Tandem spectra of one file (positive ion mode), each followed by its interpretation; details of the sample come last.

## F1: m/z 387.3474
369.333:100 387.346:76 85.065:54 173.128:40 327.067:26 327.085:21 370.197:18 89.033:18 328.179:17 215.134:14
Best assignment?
Composition C23H47O4+; not identified further. Elutes at 4.0 min.

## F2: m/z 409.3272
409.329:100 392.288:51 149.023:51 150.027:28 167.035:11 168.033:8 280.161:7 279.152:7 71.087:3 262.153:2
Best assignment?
Composition C23H46NaO4+; not identified further. This ion alone may not settle the call. Elutes at 4.0 min.

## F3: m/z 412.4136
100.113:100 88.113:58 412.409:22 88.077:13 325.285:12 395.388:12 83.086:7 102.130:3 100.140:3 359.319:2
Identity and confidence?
Best ion formula, uncertain: C26H54NO2+. This scan alone may not settle the call. Elutes at 4.0 min.

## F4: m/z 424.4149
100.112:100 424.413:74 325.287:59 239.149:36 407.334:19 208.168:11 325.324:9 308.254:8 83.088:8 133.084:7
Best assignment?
Best ion formula, uncertain: C27H54NO2+. Elutes at 4.0 min.

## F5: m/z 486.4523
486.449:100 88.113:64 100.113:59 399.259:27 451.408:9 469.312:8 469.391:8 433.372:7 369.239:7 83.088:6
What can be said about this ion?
Small ions: 100.113 C6H14N+, 88.113 C5H14N+. Elutes at 4.0 min.

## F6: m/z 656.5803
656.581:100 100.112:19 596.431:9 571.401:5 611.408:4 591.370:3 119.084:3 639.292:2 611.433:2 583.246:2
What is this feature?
Best ion formula, uncertain: C39H78NO6+. Elutes at 4.1 min.

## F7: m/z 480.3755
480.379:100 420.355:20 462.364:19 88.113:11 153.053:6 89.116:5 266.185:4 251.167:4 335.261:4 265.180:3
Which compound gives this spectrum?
Precursor loses H2O to 462.364, C2H4O2 to 420.355. Elutes at 4.1 min.

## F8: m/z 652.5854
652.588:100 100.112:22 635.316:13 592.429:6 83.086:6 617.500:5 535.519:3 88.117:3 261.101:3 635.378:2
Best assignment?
Best ion formula, uncertain: C40H78NO5+. This scan alone may not settle the call. Elutes at 4.1 min.

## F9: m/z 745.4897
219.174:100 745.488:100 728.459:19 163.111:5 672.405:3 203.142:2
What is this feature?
Tentatively CC(C)(C)c1cc(Cn2c(=O)n(Cc3cc(C(C)(C)C)c(O)c(C(C)(C)C)c3)c(=O)n(Cc3cc(C(C)(C)C)c(O)c(C(C)(C)C)c3)c2=O)ccc1O (C44H61N3O6, [M+NH4]+). Elutes at 4.1 min.
Possible structures for C44H61N3O6 [M+NH4]+ (probability): CC(C)(C)c1cc(Cn2c(=O)n(Cc3cc(C(C)(C)C)c(O)c(C(C)(C)C)c3)c(=O)n(Cc3cc(C(C)(C)C)c(O)c(C(C)(C)C)c3)c2=O)ccc1O, p=67% | other, p=33%
Peak assignments: 745.488 precursor | 728.459 C44H62N3O6+ | 219.174 C15H23O+ | 163.111 C11H15O+

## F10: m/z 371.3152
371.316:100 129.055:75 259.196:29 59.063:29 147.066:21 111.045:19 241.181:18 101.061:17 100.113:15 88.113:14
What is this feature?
Tentatively Di(2-ethylhexyl) adipate, CCCCC(CC)COC(=O)CCCCC(=O)OCC(CC)CCCC (C22H42O4, [M+H]+). Class: Fatty Acyls. Elutes at 4.2 min.
Possible structures for C22H42O4 [M+H]+ (probability): Di(2-ethylhexyl) adipate, CCCCC(CC)COC(=O)CCCCC(=O)OCC(CC)CCCC, p=63% | Dioctyl adipate, CCCCCCCCOC(=O)CCCCC(=O)OCCCCCCCC, p=10% | other, p=27%
Peak assignments: 371.316 precursor | 241.181 C14H25O3+ | 147.066 C6H11O4+ | 129.055 C6H9O3+ | 111.045 C6H7O2+ | 101.061 C5H9O2+

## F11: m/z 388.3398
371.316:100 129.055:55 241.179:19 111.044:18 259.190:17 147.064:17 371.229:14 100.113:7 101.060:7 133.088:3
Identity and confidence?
[M+NH4]+ of C22H42O4, probably Di(2-ethylhexyl) adipate, CCCCC(CC)COC(=O)CCCCC(=O)OCC(CC)CCCC. Class: Fatty Acyls. Elutes at 4.2 min.
Possible structures for C22H42O4 [M+NH4]+ (probability): Di(2-ethylhexyl) adipate, CCCCC(CC)COC(=O)CCCCC(=O)OCC(CC)CCCC, p=84% | Dioctyl adipate, CCCCCCCCOC(=O)CCCCC(=O)OCCCCCCCC, p=7% | other, p=9%
Peak assignments: 371.316 C22H43O4+ | 259.190 C14H27O4+ from *OC(=O)CCCCC(=O)OCC(CC)CCCC | 129.055 C6H9O3+ | 111.044 C6H7O2+ | 101.060 C5H9O2+

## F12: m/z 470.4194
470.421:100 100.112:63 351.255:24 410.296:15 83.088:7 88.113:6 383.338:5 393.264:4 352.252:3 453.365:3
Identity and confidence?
Composition C28H56NO4+; not identified further. This scan alone may not settle the call. Elutes at 4.2 min.
Peak assignments: 470.421 precursor | 100.112 C6H14N+

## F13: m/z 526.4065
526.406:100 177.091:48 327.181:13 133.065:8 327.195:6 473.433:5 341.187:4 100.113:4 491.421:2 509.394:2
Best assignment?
Tentative formulas, best first: C30H56NO6+ (49% of fragment height). Small ions: 100.113 C6H14N+. Elutes at 4.2 min.

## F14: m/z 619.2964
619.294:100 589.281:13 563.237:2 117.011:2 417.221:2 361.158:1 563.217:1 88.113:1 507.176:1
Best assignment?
Precursor loses C4H8 to 563.237. Small ions: 88.113 C5H14N+. Elutes at 4.2 min.

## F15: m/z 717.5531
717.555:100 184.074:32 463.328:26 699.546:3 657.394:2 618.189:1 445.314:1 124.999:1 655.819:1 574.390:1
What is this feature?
Tentative formulas, best first: C39H78N2O7P+ (68% of fragment height). The first would be C39H77N2O7P as [M+H]+. If C39H78N2O7P+: main product ions: 699.546 C39H76N2O6P+, 463.328 C23H48N2O5P+, 184.074 C5H15NO4P+. Elutes at 4.3 min.

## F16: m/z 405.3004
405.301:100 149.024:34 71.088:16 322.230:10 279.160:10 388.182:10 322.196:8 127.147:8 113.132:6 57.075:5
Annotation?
Ion C25H41O4+, likely [M+H]+ of C25H40O4; structure open. Class: Benzene and substituted derivatives. Elutes at 4.3 min.
Peak assignments: 405.301 precursor | 322.230 C23H30O+• | 279.160 C16H23O4+ | 149.024 C8H5O3+ | 127.147 C9H19+ | 113.132 C8H17+

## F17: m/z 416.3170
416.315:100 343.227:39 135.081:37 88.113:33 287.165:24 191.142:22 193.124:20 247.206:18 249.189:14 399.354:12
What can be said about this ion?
Composition C26H42NO3+; not identified further. This scan alone may not settle the call. Elutes at 4.3 min.
Peak assignments: 416.315 precursor | 343.227 C22H31O3+ | 287.165 C18H23O3+ | 247.206 C17H27O+ | 191.142 C13H19O+ | 135.081 C9H11O+

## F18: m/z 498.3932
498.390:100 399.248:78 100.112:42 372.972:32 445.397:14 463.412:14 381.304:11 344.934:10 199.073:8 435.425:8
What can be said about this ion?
Small ions: 100.112 C6H14N+. Elutes at 4.3 min.

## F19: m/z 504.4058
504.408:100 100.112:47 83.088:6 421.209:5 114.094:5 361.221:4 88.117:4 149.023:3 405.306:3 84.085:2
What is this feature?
Best ion formula, uncertain: C31H54NO4+. This scan alone may not settle the call. Elutes at 4.3 min.
Peak assignments: 504.408 precursor | 149.023 C8H5O3+ | 100.112 C6H14N+

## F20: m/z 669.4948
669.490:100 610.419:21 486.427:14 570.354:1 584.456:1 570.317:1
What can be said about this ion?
Ion C35H71N2NaO6P+, likely [M+Na]+ of C35H71N2O6P; structure open. Class: Sphingolipids. Elutes at 4.4 min.
Peak assignments: 669.490 precursor | 610.419 C32H62NNaO6P+ | 486.427 C30H57NNaO2+

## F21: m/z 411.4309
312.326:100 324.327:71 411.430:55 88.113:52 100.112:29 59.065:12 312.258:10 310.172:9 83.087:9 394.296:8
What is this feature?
Best ion formula, uncertain: C26H55N2O+. This scan alone may not settle the call. Elutes at 4.4 min.
Possible structures for C26H55N2O [M]+ (probability): dimethyl-[3-(octadecanoylamino)propyl]-propylazanium, CCCCCCCCCCCCCCCCCC(=O)NCCC[N+](C)(C)CCC, p=7% | diethyl-methyl-[3-(octadecanoylamino)propyl]azanium, CCCCCCCCCCCCCCCCCC(=O)NCCC[N+](C)(CC)CC, p=6% | other, p=87%
Peak assignments: 411.430 precursor | 324.327 C21H42NO+ | 312.326 C20H42NO+ | 100.112 C6H14N+

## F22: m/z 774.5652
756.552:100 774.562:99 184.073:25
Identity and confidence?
Probably PC 34:2;O, C42H80NO9P, as [M+H]+. Elutes at 4.4 min.
Peak assignments: 774.562 precursor | 756.552 C42H79NO8P+ | 184.073 C5H15NO4P+

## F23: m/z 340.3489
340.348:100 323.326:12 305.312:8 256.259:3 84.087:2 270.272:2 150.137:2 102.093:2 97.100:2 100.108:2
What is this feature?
Precursor loses H2O + NH3 to 305.312. Elutes at 4.5 min.

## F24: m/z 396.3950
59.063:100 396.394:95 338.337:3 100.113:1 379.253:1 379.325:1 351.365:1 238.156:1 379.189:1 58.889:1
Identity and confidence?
Best ion formula, uncertain: C24H50N3O+. This ion alone may not settle the call. Elutes at 4.5 min.

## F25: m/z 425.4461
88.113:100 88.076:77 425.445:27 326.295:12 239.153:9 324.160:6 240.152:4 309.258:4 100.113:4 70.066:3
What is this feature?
Best ion formula, uncertain: C27H57N2O+. This scan alone may not settle the call. Elutes at 4.5 min.
Peak assignments: 425.445 precursor | 88.113 C5H14N+ | 88.076 C4H10NO+

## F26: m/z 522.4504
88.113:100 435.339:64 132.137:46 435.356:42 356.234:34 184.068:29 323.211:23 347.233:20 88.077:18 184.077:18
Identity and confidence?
Small ions: 88.113 C5H14N+, 88.077 C4H10NO+. Elutes at 4.5 min.

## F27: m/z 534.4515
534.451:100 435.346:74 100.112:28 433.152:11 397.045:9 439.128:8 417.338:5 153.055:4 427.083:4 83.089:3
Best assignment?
Tentative formulas, best first: C33H60NO4+ (47% of fragment height). If C33H60NO4+: fragment formulas: 435.346 C27H47O4+, 153.055 C8H9O3+. Elutes at 4.5 min.

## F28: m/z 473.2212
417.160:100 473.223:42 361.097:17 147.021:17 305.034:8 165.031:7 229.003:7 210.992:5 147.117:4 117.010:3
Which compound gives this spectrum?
Tentative formulas, best first: C23H39O6P2+ (97% of fragment height). Precursor loses C4H8 to 417.160. Elutes at 4.5 min.

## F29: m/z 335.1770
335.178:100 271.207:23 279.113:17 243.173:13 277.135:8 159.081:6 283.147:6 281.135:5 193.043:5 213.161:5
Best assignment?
Best ion formula, uncertain: C19H28O3P+. Possibly formed in the source. Elutes at 4.5 min.

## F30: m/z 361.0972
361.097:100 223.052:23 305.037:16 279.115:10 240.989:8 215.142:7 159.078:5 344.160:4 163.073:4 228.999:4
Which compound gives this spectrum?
Best ion formula, uncertain: C15H23O6P2+. Possibly formed in the source. Elutes at 4.5 min.

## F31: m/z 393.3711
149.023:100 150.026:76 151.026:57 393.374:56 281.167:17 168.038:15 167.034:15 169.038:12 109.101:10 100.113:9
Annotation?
Best ion formula, uncertain: C26H49O2+. This ion alone may not settle the call. Much of the strong signal is not assigned to this ion. Elutes at 4.5 min.

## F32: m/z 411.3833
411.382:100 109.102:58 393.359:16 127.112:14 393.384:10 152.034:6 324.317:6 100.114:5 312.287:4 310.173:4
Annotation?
Ion C26H51O3+, likely [M+H]+ of C26H50O3; structure open. Class: Fatty Acyls. Elutes at 4.5 min.
Possible structures for C26H50O3 [M+H]+ (probability): 4-(oxolan-2-yl)butan-2-yl octadecanoate, CCCCCCCCCCCCCCCCCC(=O)OC(C)CCC1CCCO1, p=13% | octyl (Z,12R)-12-hydroxyoctadec-9-enoate, CCCCCCCCOC(=O)CCCCCCCC=CCC(O)CCCCCC, p=8% | other, p=79%
Peak assignments: 411.382 precursor | 127.112 C8H15O+ | 109.102 C8H13+

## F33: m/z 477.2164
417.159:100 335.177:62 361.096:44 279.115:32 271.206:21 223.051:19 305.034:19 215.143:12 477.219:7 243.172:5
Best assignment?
Tentative formulas, best first: C31H29N2O3+ (91% of fragment height). Elutes at 4.6 min.

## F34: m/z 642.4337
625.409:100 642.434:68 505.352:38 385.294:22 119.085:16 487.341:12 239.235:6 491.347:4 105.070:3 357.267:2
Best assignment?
Tentative formulas, best first: C33H60N3O9+ (90% of fragment height). Precursor loses NH3 to 625.409. Small ions: 119.085 C9H11+. Elutes at 4.6 min.

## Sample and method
Organism or sample type: Homo sapiens
Study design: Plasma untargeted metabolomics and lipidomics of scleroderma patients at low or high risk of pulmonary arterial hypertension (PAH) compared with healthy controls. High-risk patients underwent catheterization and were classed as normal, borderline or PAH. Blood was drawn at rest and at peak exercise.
Treatment: rest
Clinical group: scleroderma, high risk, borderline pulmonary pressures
Material: plasma
Method: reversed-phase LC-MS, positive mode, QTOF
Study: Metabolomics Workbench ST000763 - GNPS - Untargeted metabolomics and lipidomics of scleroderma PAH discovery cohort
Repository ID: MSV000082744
